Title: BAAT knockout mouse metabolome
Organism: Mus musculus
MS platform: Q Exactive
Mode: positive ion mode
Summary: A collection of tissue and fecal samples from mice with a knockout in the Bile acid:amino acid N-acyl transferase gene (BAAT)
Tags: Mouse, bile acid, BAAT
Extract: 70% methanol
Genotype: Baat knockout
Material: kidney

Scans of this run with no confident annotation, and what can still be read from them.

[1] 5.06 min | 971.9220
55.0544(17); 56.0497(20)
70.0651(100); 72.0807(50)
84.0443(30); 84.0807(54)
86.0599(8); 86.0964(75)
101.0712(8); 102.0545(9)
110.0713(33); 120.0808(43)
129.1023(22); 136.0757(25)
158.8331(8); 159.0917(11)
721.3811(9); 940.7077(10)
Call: Low-mass fragments fit 159.0917 C10H11N2+, 136.0757 C8H10NO+, 129.1023 C6H13N2O+, 120.0808 C8H10N+, 110.0713 C5H8N3+, 102.0545 C4H8NO2+, 101.0712 C4H9N2O+, 86.0964 C5H12N+, 86.0599 C4H8NO+, 84.0807 C5H10N+, 84.0443 C4H6NO+, 72.0807 C4H10N+, 70.0651 C4H8N+, 56.0497 C3H6N+, 55.0544 C4H7+. Commonly read as 136.0757 (tyrosine immonium), 120.0808 (phenylalanine immonium), 110.0713 (histidine immonium), though other structures fit.

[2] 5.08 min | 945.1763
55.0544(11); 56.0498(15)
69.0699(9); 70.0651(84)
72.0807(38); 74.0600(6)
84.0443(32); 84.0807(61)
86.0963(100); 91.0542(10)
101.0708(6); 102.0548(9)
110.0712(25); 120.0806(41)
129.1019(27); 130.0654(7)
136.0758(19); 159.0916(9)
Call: Low-mass fragments fit 159.0916 C10H11N2+, 136.0758 C8H10NO+, 130.0654 C9H8N+, 129.1019 C6H13N2O+, 120.0806 C8H10N+, 110.0712 C5H8N3+, 102.0548 C4H8NO2+, 101.0708 C4H9N2O+, 91.0542 C7H7+, 86.0963 C5H12N+, 84.0807 C5H10N+, 84.0443 C4H6NO+, 74.0600 C3H8NO+, 72.0807 C4H10N+, 70.0651 C4H8N+, 69.0699 C5H9+, 56.0498 C3H6N+, 55.0544 C4H7+. Commonly read as 136.0758 (tyrosine immonium), 120.0806 (phenylalanine immonium), 110.0712 (histidine immonium), though other structures fit.

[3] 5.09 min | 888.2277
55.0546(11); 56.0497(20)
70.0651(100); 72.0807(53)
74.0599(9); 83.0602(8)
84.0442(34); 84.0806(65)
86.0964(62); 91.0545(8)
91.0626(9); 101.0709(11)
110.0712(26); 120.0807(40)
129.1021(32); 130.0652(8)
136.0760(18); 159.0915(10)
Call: Low-mass fragments fit 159.0915 C10H11N2+, 136.0760 C8H10NO+, 130.0652 C9H8N+, 129.1021 C6H13N2O+, 120.0807 C8H10N+, 110.0712 C5H8N3+, 101.0709 C4H9N2O+, 91.0545 C7H7+, 86.0964 C5H12N+, 84.0806 C5H10N+, 84.0442 C4H6NO+, 83.0602 C4H7N2+, 74.0599 C3H8NO+, 72.0807 C4H10N+, 70.0651 C4H8N+, 56.0497 C3H6N+, 55.0546 C4H7+. Commonly read as 136.0760 (tyrosine immonium), 120.0807 (phenylalanine immonium), 110.0712 (histidine immonium), though other structures fit.

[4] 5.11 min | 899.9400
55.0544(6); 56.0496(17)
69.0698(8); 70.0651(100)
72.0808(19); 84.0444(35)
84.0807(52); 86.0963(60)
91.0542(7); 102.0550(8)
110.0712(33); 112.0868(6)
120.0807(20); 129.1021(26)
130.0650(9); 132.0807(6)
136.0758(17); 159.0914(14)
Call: Low-mass fragments fit 159.0914 C10H11N2+, 136.0758 C8H10NO+, 132.0807 C9H10N+, 130.0650 C9H8N+, 129.1021 C6H13N2O+, 120.0807 C8H10N+, 112.0868 C5H10N3+, 110.0712 C5H8N3+, 102.0550 C4H8NO2+, 91.0542 C7H7+, 86.0963 C5H12N+, 84.0807 C5H10N+, 84.0444 C4H6NO+, 72.0808 C4H10N+, 70.0651 C4H8N+, 69.0698 C5H9+, 56.0496 C3H6N+, 55.0544 C4H7+. Commonly read as 136.0758 (tyrosine immonium), 120.0807 (phenylalanine immonium), 110.0712 (histidine immonium), though other structures fit.

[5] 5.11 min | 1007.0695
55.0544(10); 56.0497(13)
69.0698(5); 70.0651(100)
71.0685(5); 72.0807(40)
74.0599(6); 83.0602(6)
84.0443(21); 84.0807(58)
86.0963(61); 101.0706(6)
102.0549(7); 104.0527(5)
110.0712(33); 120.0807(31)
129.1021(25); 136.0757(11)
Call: Low-mass fragments fit 136.0757 C8H10NO+, 129.1021 C6H13N2O+, 120.0807 C8H10N+, 110.0712 C5H8N3+, 102.0549 C4H8NO2+, 101.0706 C4H9N2O+, 86.0963 C5H12N+, 84.0807 C5H10N+, 84.0443 C4H6NO+, 83.0602 C4H7N2+, 74.0599 C3H8NO+, 72.0807 C4H10N+, 70.0651 C4H8N+, 69.0698 C5H9+, 56.0497 C3H6N+, 55.0544 C4H7+. Commonly read as 120.0807 (phenylalanine immonium), 110.0712 (histidine immonium), 86.0963 (leucine or isoleucine immonium), though other structures fit.

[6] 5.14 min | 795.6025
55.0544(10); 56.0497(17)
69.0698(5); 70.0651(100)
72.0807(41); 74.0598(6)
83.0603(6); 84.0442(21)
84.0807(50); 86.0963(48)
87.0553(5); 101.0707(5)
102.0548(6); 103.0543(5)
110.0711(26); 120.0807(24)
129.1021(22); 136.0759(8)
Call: Low-mass fragments fit 136.0759 C8H10NO+, 129.1021 C6H13N2O+, 120.0807 C8H10N+, 110.0711 C5H8N3+, 102.0548 C4H8NO2+, 87.0553 C3H7N2O+, 86.0963 C5H12N+, 84.0807 C5H10N+, 84.0442 C4H6NO+, 83.0603 C4H7N2+, 74.0598 C3H8NO+, 72.0807 C4H10N+, 70.0651 C4H8N+, 69.0698 C5H9+, 56.0497 C3H6N+, 55.0544 C4H7+. Commonly read as 120.0807 (phenylalanine immonium), 110.0711 (histidine immonium), 86.0963 (leucine or isoleucine immonium), though other structures fit.

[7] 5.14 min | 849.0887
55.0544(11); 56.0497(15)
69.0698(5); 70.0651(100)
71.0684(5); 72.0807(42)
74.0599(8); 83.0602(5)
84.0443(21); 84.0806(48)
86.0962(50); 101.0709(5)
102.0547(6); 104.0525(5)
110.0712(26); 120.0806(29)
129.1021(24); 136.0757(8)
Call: Low-mass fragments fit 136.0757 C8H10NO+, 129.1021 C6H13N2O+, 120.0806 C8H10N+, 110.0712 C5H8N3+, 102.0547 C4H8NO2+, 101.0709 C4H9N2O+, 86.0962 C5H12N+, 84.0806 C5H10N+, 84.0443 C4H6NO+, 83.0602 C4H7N2+, 74.0599 C3H8NO+, 72.0807 C4H10N+, 70.0651 C4H8N+, 56.0497 C3H6N+, 55.0544 C4H7+. Commonly read as 120.0806 (phenylalanine immonium), 110.0712 (histidine immonium), 86.0962 (leucine or isoleucine immonium), though other structures fit.

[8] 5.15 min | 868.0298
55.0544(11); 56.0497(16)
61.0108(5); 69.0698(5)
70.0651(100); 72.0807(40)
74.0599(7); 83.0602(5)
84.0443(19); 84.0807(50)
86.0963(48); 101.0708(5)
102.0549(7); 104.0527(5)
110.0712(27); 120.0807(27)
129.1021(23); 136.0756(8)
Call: Low-mass fragments fit 136.0756 C8H10NO+, 129.1021 C6H13N2O+, 120.0807 C8H10N+, 110.0712 C5H8N3+, 102.0549 C4H8NO2+, 101.0708 C4H9N2O+, 86.0963 C5H12N+, 84.0807 C5H10N+, 84.0443 C4H6NO+, 74.0599 C3H8NO+, 72.0807 C4H10N+, 70.0651 C4H8N+, 69.0698 C5H9+, 56.0497 C3H6N+, 55.0544 C4H7+. Commonly read as 120.0807 (phenylalanine immonium), 110.0712 (histidine immonium), 86.0963 (leucine or isoleucine immonium), though other structures fit.

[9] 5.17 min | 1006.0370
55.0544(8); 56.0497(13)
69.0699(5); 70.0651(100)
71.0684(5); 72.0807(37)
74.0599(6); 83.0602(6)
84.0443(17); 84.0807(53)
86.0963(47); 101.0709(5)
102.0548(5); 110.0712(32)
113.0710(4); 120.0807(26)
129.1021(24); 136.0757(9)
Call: Low-mass fragments fit 136.0757 C8H10NO+, 129.1021 C6H13N2O+, 120.0807 C8H10N+, 110.0712 C5H8N3+, 102.0548 C4H8NO2+, 101.0709 C4H9N2O+, 86.0963 C5H12N+, 84.0807 C5H10N+, 84.0443 C4H6NO+, 83.0602 C4H7N2+, 74.0599 C3H8NO+, 72.0807 C4H10N+, 70.0651 C4H8N+, 56.0497 C3H6N+, 55.0544 C4H7+. Commonly read as 120.0807 (phenylalanine immonium), 110.0712 (histidine immonium), 86.0963 (leucine or isoleucine immonium), though other structures fit.

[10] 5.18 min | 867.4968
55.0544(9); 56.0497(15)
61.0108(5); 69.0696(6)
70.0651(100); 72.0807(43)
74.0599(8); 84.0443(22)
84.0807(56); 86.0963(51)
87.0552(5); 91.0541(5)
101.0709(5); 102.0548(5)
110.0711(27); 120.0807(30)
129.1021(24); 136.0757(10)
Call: Low-mass fragments fit 136.0757 C8H10NO+, 129.1021 C6H13N2O+, 120.0807 C8H10N+, 110.0711 C5H8N3+, 102.0548 C4H8NO2+, 91.0541 C7H7+, 86.0963 C5H12N+, 84.0807 C5H10N+, 84.0443 C4H6NO+, 74.0599 C3H8NO+, 72.0807 C4H10N+, 70.0651 C4H8N+, 69.0696 C5H9+, 56.0497 C3H6N+, 55.0544 C4H7+. Commonly read as 120.0807 (phenylalanine immonium), 110.0711 (histidine immonium), 86.0963 (leucine or isoleucine immonium), though other structures fit.

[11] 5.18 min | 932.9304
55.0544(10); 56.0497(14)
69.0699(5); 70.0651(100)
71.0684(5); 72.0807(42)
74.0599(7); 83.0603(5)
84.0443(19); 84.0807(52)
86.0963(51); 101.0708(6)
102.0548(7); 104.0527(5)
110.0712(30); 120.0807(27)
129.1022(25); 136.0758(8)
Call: Low-mass fragments fit 136.0758 C8H10NO+, 129.1022 C6H13N2O+, 120.0807 C8H10N+, 110.0712 C5H8N3+, 102.0548 C4H8NO2+, 101.0708 C4H9N2O+, 86.0963 C5H12N+, 84.0807 C5H10N+, 84.0443 C4H6NO+, 83.0603 C4H7N2+, 74.0599 C3H8NO+, 72.0807 C4H10N+, 70.0651 C4H8N+, 56.0497 C3H6N+, 55.0544 C4H7+. Commonly read as 120.0807 (phenylalanine immonium), 110.0712 (histidine immonium), 86.0963 (leucine or isoleucine immonium), though other structures fit.

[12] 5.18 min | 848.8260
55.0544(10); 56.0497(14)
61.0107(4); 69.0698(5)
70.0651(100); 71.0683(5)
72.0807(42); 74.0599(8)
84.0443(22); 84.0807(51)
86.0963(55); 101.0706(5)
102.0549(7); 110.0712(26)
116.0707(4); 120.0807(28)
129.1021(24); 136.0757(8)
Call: Low-mass fragments fit 136.0757 C8H10NO+, 129.1021 C6H13N2O+, 120.0807 C8H10N+, 110.0712 C5H8N3+, 102.0549 C4H8NO2+, 86.0963 C5H12N+, 84.0807 C5H10N+, 84.0443 C4H6NO+, 74.0599 C3H8NO+, 72.0807 C4H10N+, 70.0651 C4H8N+, 56.0497 C3H6N+, 55.0544 C4H7+. Commonly read as 120.0807 (phenylalanine immonium), 110.0712 (histidine immonium), 86.0963 (leucine or isoleucine immonium), though other structures fit.

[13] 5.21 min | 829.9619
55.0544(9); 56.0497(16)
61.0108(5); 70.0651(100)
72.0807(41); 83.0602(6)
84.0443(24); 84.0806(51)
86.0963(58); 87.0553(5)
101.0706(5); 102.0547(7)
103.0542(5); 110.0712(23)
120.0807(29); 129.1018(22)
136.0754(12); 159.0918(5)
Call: Low-mass fragments fit 136.0754 C8H10NO+, 129.1018 C6H13N2O+, 120.0807 C8H10N+, 110.0712 C5H8N3+, 103.0542 C8H7+, 102.0547 C4H8NO2+, 101.0706 C4H9N2O+, 86.0963 C5H12N+, 84.0806 C5H10N+, 84.0443 C4H6NO+, 83.0602 C4H7N2+, 72.0807 C4H10N+, 70.0651 C4H8N+, 56.0497 C3H6N+, 55.0544 C4H7+. Commonly read as 120.0807 (phenylalanine immonium), 110.0712 (histidine immonium), 86.0963 (leucine or isoleucine immonium), though other structures fit.

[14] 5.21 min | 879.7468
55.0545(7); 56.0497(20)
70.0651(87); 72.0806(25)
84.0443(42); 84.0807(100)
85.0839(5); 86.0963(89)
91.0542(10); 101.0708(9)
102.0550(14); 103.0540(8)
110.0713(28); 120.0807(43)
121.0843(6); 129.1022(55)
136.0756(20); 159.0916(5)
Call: Low-mass fragments fit 159.0916 C10H11N2+, 136.0756 C8H10NO+, 129.1022 C6H13N2O+, 120.0807 C8H10N+, 110.0713 C5H8N3+, 103.0540 C8H7+, 102.0550 C4H8NO2+, 101.0708 C4H9N2O+, 91.0542 C7H7+, 86.0963 C5H12N+, 84.0807 C5H10N+, 84.0443 C4H6NO+, 72.0806 C4H10N+, 70.0651 C4H8N+, 56.0497 C3H6N+, 55.0545 C4H7+. Commonly read as 136.0756 (tyrosine immonium), 120.0807 (phenylalanine immonium), 110.0713 (histidine immonium), though other structures fit.

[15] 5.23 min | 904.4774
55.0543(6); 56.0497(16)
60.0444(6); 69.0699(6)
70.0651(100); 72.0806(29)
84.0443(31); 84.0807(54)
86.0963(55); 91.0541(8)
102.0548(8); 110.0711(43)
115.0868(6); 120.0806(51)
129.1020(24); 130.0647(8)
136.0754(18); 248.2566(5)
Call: Low-mass fragments fit 136.0754 C8H10NO+, 130.0647 C9H8N+, 129.1020 C6H13N2O+, 120.0806 C8H10N+, 115.0868 C5H11N2O+, 110.0711 C5H8N3+, 102.0548 C4H8NO2+, 91.0541 C7H7+, 86.0963 C5H12N+, 84.0807 C5H10N+, 84.0443 C4H6NO+, 72.0806 C4H10N+, 70.0651 C4H8N+, 69.0699 C5H9+, 60.0444 C2H6NO+, 56.0497 C3H6N+, 55.0543 C4H7+. Commonly read as 136.0754 (tyrosine immonium), 120.0806 (phenylalanine immonium), 110.0711 (histidine immonium), though other structures fit.

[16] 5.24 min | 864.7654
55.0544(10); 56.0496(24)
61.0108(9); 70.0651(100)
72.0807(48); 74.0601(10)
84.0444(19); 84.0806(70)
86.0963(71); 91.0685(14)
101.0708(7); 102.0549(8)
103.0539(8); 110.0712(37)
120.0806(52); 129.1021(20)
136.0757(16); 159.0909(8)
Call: Low-mass fragments fit 159.0909 C10H11N2+, 136.0757 C8H10NO+, 129.1021 C6H13N2O+, 120.0806 C8H10N+, 110.0712 C5H8N3+, 103.0539 C8H7+, 102.0549 C4H8NO2+, 101.0708 C4H9N2O+, 86.0963 C5H12N+, 84.0806 C5H10N+, 84.0444 C4H6NO+, 74.0601 C3H8NO+, 72.0807 C4H10N+, 70.0651 C4H8N+, 56.0496 C3H6N+, 55.0544 C4H7+. Commonly read as 136.0757 (tyrosine immonium), 120.0806 (phenylalanine immonium), 110.0712 (histidine immonium), though other structures fit.

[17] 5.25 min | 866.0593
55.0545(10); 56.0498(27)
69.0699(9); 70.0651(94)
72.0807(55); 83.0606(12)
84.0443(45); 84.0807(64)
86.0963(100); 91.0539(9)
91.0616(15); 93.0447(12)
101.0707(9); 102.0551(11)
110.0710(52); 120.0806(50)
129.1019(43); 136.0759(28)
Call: Low-mass fragments fit 136.0759 C8H10NO+, 129.1019 C6H13N2O+, 120.0806 C8H10N+, 110.0710 C5H8N3+, 102.0551 C4H8NO2+, 101.0707 C4H9N2O+, 93.0447 C5H5N2+, 91.0539 C7H7+, 86.0963 C5H12N+, 84.0807 C5H10N+, 84.0443 C4H6NO+, 83.0606 C4H7N2+, 72.0807 C4H10N+, 70.0651 C4H8N+, 69.0699 C5H9+, 56.0498 C3H6N+, 55.0545 C4H7+. Commonly read as 136.0759 (tyrosine immonium), 120.0806 (phenylalanine immonium), 110.0710 (histidine immonium), though other structures fit.

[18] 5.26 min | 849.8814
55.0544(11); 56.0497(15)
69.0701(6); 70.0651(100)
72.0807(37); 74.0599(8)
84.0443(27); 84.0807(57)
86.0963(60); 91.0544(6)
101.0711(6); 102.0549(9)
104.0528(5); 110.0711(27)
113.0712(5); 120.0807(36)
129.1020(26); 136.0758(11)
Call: Low-mass fragments fit 136.0758 C8H10NO+, 129.1020 C6H13N2O+, 120.0807 C8H10N+, 113.0712 C5H9N2O+, 110.0711 C5H8N3+, 102.0549 C4H8NO2+, 101.0711 C4H9N2O+, 91.0544 C7H7+, 86.0963 C5H12N+, 84.0807 C5H10N+, 84.0443 C4H6NO+, 74.0599 C3H8NO+, 72.0807 C4H10N+, 70.0651 C4H8N+, 69.0701 C5H9+, 56.0497 C3H6N+, 55.0544 C4H7+. Commonly read as 120.0807 (phenylalanine immonium), 110.0711 (histidine immonium), 86.0963 (leucine or isoleucine immonium), though other structures fit.

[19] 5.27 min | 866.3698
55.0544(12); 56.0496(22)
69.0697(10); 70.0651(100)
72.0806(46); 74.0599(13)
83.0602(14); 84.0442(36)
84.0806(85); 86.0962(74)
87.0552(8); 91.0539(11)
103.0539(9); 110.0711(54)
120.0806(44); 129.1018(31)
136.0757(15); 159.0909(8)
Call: Low-mass fragments fit 159.0909 C10H11N2+, 136.0757 C8H10NO+, 129.1018 C6H13N2O+, 120.0806 C8H10N+, 110.0711 C5H8N3+, 103.0539 C8H7+, 91.0539 C7H7+, 87.0552 C3H7N2O+, 86.0962 C5H12N+, 84.0806 C5H10N+, 84.0442 C4H6NO+, 83.0602 C4H7N2+, 74.0599 C3H8NO+, 72.0806 C4H10N+, 70.0651 C4H8N+, 69.0697 C5H9+, 56.0496 C3H6N+, 55.0544 C4H7+. Commonly read as 136.0757 (tyrosine immonium), 120.0806 (phenylalanine immonium), 110.0711 (histidine immonium), though other structures fit.

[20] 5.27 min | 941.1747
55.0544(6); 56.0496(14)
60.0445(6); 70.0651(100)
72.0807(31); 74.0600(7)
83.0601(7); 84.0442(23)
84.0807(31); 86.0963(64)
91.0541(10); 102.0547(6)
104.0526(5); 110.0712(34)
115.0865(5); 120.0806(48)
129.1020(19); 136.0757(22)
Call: Low-mass fragments fit 136.0757 C8H10NO+, 129.1020 C6H13N2O+, 120.0806 C8H10N+, 115.0865 C5H11N2O+, 110.0712 C5H8N3+, 102.0547 C4H8NO2+, 91.0541 C7H7+, 86.0963 C5H12N+, 84.0807 C5H10N+, 84.0442 C4H6NO+, 83.0601 C4H7N2+, 74.0600 C3H8NO+, 72.0807 C4H10N+, 70.0651 C4H8N+, 60.0445 C2H6NO+, 56.0496 C3H6N+, 55.0544 C4H7+. Commonly read as 136.0757 (tyrosine immonium), 120.0806 (phenylalanine immonium), 110.0712 (histidine immonium), though other structures fit.

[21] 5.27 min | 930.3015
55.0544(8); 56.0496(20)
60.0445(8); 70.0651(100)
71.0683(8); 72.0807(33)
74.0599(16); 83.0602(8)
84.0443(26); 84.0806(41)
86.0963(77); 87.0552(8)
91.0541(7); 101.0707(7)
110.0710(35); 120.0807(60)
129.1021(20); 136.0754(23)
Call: Low-mass fragments fit 136.0754 C8H10NO+, 129.1021 C6H13N2O+, 120.0807 C8H10N+, 110.0710 C5H8N3+, 101.0707 C4H9N2O+, 91.0541 C7H7+, 87.0552 C3H7N2O+, 86.0963 C5H12N+, 84.0806 C5H10N+, 84.0443 C4H6NO+, 83.0602 C4H7N2+, 74.0599 C3H8NO+, 72.0807 C4H10N+, 70.0651 C4H8N+, 60.0445 C2H6NO+, 56.0496 C3H6N+, 55.0544 C4H7+. Commonly read as 136.0754 (tyrosine immonium), 120.0807 (phenylalanine immonium), 110.0710 (histidine immonium), though other structures fit.

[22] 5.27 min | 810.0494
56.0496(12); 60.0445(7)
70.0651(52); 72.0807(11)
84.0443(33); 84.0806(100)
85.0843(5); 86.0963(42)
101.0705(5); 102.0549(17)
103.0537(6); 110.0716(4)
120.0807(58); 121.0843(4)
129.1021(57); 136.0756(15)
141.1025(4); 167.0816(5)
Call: Low-mass fragments fit 167.0816 C8H11N2O2+, 136.0756 C8H10NO+, 129.1021 C6H13N2O+, 120.0807 C8H10N+, 103.0537 C8H7+, 102.0549 C4H8NO2+, 101.0705 C4H9N2O+, 86.0963 C5H12N+, 84.0806 C5H10N+, 84.0443 C4H6NO+, 72.0807 C4H10N+, 70.0651 C4H8N+, 60.0445 C2H6NO+, 56.0496 C3H6N+. Commonly read as 120.0807 (phenylalanine immonium), 86.0963 (leucine or isoleucine immonium), 84.0806 (lysine or pipecolate immonium), though other structures fit.

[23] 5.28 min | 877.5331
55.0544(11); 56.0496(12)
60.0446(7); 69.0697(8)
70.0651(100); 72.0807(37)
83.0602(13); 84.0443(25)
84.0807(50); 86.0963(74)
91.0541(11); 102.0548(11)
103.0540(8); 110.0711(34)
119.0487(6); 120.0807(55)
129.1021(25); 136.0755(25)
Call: Low-mass fragments fit 136.0755 C8H10NO+, 129.1021 C6H13N2O+, 120.0807 C8H10N+, 110.0711 C5H8N3+, 103.0540 C8H7+, 102.0548 C4H8NO2+, 91.0541 C7H7+, 86.0963 C5H12N+, 84.0807 C5H10N+, 84.0443 C4H6NO+, 83.0602 C4H7N2+, 72.0807 C4H10N+, 70.0651 C4H8N+, 69.0697 C5H9+, 60.0446 C2H6NO+, 56.0496 C3H6N+, 55.0544 C4H7+. Commonly read as 136.0755 (tyrosine immonium), 120.0807 (phenylalanine immonium), 110.0711 (histidine immonium), though other structures fit.

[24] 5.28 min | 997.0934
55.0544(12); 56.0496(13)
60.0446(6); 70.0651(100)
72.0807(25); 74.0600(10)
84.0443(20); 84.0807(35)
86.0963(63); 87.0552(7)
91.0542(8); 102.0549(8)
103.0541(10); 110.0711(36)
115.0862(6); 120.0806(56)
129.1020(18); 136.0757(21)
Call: Low-mass fragments fit 136.0757 C8H10NO+, 129.1020 C6H13N2O+, 120.0806 C8H10N+, 115.0862 C5H11N2O+, 110.0711 C5H8N3+, 103.0541 C8H7+, 102.0549 C4H8NO2+, 91.0542 C7H7+, 87.0552 C3H7N2O+, 86.0963 C5H12N+, 84.0807 C5H10N+, 84.0443 C4H6NO+, 74.0600 C3H8NO+, 72.0807 C4H10N+, 70.0651 C4H8N+, 60.0446 C2H6NO+, 56.0496 C3H6N+, 55.0544 C4H7+. Commonly read as 136.0757 (tyrosine immonium), 120.0806 (phenylalanine immonium), 110.0711 (histidine immonium), though other structures fit.

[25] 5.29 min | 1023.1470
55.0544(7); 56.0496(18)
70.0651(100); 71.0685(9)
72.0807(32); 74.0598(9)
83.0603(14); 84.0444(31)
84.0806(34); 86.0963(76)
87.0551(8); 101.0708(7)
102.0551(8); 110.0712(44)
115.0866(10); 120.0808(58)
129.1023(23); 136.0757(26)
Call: Low-mass fragments fit 136.0757 C8H10NO+, 129.1023 C6H13N2O+, 120.0808 C8H10N+, 115.0866 C5H11N2O+, 110.0712 C5H8N3+, 102.0551 C4H8NO2+, 101.0708 C4H9N2O+, 87.0551 C3H7N2O+, 86.0963 C5H12N+, 84.0806 C5H10N+, 84.0444 C4H6NO+, 83.0603 C4H7N2+, 74.0598 C3H8NO+, 72.0807 C4H10N+, 70.0651 C4H8N+, 56.0496 C3H6N+, 55.0544 C4H7+. Commonly read as 136.0757 (tyrosine immonium), 120.0808 (phenylalanine immonium), 110.0712 (histidine immonium), though other structures fit.
